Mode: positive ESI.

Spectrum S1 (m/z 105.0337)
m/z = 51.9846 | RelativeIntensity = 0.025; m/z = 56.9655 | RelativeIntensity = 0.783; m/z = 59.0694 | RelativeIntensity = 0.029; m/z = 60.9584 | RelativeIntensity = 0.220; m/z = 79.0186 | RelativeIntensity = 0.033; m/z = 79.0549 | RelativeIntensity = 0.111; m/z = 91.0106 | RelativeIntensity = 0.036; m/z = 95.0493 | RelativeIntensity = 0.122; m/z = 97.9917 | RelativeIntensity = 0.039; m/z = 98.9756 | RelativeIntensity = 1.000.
Ion formula probably C7H5O+. This ion alone may not settle the call. Some main peaks are unassigned, so the spectrum may be mixed. It comes off at 1.7 min.

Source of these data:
Mass spectrometer: Q Exactive Plus
Preparation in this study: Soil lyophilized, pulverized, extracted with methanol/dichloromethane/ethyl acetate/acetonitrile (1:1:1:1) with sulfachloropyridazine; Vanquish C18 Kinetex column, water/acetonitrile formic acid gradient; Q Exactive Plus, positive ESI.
This injection: setting: city: Pataskala; state: OH; material: backyard soil; extract: methanol/dichloromethane/ethyl acetate/acetonitrile 1:1:1:1; method: C18 reverse phase, positive mode, Q Exactive Plus
Study: Universtiy of Oklahoma USA soils 2019
MassIVE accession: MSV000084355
